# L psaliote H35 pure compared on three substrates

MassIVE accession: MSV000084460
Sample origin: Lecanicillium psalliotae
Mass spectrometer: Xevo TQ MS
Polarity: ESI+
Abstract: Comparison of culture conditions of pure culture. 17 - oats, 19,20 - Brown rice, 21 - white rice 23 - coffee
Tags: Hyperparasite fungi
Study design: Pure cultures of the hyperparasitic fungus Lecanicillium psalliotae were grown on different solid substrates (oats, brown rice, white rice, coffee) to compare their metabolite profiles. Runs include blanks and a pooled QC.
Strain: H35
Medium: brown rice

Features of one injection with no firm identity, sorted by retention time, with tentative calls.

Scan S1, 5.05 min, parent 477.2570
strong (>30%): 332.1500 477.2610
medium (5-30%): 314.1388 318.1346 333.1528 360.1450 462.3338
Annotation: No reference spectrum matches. Tentative formulas, best first: C20H37N4O9+ (78% of fragment height).

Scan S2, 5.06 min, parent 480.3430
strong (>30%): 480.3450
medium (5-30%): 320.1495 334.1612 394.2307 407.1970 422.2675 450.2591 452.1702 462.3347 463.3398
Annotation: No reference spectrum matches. Tentative formulas, best first: C26H46N3O5+ (22% of fragment height).

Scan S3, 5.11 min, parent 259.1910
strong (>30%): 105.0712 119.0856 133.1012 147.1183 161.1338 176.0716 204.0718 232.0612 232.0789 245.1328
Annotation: Best ion formula, uncertain: C14H27O4+.

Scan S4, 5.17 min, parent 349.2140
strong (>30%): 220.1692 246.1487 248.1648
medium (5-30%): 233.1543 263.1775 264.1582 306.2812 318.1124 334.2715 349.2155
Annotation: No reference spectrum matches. Tentative formulas, best first: C19H29N2O4+ (42% of fragment height).

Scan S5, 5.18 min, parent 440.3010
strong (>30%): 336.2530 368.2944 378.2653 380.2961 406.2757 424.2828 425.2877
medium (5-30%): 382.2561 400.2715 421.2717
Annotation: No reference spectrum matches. Tentative formulas, best first: C24H42NO6+ (36% of fragment height).

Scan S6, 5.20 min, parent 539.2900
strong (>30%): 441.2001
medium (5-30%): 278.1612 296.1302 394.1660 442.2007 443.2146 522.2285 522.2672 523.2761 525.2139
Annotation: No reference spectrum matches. Formula: undetermined.

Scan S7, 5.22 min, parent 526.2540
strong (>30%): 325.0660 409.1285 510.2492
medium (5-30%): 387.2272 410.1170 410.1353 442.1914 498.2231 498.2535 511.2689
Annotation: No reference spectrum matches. Formula: undetermined. Mass differences fit C2H4 to 498.2231.

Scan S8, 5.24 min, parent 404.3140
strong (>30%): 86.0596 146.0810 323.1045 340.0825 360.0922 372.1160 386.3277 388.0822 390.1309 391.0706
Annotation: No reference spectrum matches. Formula: undetermined. Fragments with one fitting formula: 146.0810 C6H12NO3+, 86.0596 C4H8NO+.

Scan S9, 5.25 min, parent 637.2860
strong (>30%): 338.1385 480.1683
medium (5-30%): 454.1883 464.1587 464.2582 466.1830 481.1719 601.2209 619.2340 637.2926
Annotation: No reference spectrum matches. Tentative formulas, best first: C33H41N4O9+ (64% of fragment height).

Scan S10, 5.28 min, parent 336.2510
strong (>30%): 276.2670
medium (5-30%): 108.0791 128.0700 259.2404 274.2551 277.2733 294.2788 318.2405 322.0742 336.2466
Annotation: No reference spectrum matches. Formula: undetermined.

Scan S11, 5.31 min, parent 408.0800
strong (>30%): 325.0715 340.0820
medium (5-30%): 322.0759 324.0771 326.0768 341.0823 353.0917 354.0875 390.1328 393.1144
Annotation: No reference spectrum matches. Tentative formulas, best first: C16H20FKN3O4S+ (74% of fragment height).

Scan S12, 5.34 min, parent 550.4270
strong (>30%): 221.1172 [C13H17O3+] 300.2911 [C18H38NO2+] 457.2311 532.3994
medium (5-30%): 74.0610 [C3H8NO+] 175.1115 [C12H15O+] 222.1211 282.2806 [C18H36NO+] 294.1693 533.4031
Annotation: Best ion formula, uncertain: C36H56NO3+.

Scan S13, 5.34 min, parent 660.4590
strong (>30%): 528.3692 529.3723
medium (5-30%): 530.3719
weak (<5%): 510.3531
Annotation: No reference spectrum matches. Tentative formulas, best first: C37H62N3O7+ (64% of fragment height).

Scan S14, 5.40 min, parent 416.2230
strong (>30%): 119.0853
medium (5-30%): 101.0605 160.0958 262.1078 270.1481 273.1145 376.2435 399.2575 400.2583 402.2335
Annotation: Best ion formula, uncertain: C27H30NO3+.

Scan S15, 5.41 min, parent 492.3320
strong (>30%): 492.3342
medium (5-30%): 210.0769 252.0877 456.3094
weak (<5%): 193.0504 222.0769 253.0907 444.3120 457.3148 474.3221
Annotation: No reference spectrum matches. Formula: undetermined. Mass differences fit H2O to 474.3221, 2 H2O to 456.3094.
